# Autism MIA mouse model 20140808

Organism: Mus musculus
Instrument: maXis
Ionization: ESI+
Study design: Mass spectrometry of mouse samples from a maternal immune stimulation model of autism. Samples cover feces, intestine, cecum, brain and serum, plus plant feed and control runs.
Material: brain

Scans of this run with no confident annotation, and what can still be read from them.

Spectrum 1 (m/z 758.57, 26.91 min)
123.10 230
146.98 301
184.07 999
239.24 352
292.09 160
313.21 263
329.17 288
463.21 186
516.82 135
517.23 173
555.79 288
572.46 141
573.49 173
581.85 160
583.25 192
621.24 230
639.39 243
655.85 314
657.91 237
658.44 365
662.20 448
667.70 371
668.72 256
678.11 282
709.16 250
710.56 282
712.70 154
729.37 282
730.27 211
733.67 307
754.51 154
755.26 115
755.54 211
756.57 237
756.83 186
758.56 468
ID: Likely formula C42H80NO8P ([M+H]+, ion C42H81NO8P+).

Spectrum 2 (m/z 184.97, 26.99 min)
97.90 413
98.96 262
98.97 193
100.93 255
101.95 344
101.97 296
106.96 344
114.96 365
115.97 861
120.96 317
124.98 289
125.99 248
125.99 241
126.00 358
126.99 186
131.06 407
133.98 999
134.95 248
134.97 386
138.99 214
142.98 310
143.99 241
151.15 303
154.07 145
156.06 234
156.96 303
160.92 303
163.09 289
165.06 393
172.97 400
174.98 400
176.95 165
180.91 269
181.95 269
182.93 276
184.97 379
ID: Reads as inorganic or metal-containing ion.

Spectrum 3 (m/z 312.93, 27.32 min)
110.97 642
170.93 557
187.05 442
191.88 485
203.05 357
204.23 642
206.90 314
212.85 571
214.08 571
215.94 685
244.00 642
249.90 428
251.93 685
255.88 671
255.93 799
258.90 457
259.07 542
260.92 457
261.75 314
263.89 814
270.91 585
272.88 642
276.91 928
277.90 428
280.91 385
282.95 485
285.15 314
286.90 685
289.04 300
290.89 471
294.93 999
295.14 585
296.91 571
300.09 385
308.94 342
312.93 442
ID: Reads as inorganic or metal-containing ion.

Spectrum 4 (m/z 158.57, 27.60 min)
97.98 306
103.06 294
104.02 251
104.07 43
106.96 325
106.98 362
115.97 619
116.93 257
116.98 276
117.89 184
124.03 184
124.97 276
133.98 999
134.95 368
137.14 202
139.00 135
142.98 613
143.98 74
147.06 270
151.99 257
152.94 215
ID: Reads as inorganic or metal-containing ion.

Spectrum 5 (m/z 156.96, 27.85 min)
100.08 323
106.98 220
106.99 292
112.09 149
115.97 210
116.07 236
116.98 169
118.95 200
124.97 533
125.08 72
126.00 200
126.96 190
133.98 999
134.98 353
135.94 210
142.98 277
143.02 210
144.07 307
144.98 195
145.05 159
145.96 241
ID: Reads as inorganic or metal-containing ion.

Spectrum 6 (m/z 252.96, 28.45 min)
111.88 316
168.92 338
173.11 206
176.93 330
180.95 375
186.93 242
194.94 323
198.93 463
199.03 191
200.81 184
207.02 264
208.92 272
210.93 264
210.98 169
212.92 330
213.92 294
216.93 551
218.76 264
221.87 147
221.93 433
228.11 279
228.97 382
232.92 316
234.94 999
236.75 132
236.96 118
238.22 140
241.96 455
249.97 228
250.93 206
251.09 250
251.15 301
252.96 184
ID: Reads as inorganic or metal-containing ion.

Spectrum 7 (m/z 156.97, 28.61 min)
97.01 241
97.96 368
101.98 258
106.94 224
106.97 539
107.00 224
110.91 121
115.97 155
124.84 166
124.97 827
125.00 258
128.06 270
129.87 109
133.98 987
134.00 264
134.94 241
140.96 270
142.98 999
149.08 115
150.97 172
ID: Reads as inorganic or metal-containing ion.

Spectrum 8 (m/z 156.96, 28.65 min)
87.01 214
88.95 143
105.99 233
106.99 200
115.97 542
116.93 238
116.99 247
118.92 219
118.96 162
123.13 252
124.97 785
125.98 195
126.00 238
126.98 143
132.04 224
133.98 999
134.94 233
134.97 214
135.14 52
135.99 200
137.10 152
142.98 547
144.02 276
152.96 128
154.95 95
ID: Reads as inorganic or metal-containing ion.

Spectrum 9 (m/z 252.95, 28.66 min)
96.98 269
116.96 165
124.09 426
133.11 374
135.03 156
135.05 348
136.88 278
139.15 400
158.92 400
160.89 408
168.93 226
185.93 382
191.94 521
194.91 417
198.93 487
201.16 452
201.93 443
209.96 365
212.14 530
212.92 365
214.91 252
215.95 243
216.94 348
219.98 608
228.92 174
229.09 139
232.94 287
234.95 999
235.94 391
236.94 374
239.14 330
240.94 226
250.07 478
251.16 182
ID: Reads as inorganic or metal-containing ion.

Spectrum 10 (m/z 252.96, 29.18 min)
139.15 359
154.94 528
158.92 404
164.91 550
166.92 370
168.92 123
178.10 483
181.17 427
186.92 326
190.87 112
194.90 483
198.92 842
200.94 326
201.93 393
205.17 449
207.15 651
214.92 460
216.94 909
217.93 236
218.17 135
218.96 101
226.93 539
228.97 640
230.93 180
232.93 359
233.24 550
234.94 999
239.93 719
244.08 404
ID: Reads as inorganic or metal-containing ion.

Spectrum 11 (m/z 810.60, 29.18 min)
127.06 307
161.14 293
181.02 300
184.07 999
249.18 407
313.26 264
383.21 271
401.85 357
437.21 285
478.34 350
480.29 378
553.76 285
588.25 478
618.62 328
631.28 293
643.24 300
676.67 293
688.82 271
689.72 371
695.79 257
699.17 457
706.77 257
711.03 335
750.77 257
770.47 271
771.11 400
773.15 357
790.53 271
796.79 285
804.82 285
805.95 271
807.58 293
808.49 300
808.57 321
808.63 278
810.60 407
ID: Tentatively the lipid PC 38:4 (C46H84NO8P, [M+H]+).

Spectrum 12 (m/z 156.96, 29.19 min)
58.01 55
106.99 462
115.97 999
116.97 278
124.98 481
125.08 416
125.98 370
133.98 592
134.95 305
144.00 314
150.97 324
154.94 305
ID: Reads as inorganic or metal-containing ion.

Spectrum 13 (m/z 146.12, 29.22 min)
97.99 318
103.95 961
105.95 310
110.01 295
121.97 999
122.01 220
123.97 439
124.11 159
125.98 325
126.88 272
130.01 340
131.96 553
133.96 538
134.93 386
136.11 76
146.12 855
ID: Reads as inorganic or metal-containing ion.

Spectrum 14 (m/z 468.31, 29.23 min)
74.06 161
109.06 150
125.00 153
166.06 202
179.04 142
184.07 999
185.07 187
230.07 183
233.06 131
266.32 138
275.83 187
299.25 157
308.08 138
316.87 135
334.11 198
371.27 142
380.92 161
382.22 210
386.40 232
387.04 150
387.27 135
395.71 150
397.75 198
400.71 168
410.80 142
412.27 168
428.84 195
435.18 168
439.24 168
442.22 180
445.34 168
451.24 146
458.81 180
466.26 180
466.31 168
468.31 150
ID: Tentative composition C22H47NO7P+.

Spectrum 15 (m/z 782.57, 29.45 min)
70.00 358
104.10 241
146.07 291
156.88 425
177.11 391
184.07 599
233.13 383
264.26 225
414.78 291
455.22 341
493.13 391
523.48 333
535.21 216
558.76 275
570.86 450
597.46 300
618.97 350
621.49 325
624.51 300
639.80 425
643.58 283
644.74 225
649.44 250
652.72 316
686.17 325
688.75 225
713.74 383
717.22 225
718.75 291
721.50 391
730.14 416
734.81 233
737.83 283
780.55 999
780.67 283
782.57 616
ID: Tentative composition C44H81NO8P+.

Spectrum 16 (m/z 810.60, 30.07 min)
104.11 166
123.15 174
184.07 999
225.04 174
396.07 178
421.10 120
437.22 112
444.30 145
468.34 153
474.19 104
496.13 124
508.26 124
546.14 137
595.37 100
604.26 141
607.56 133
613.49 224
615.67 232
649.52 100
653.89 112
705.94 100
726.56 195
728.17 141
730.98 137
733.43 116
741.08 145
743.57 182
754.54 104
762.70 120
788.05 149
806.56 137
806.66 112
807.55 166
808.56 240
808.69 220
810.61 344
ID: Tentative composition C46H85NO8P+.
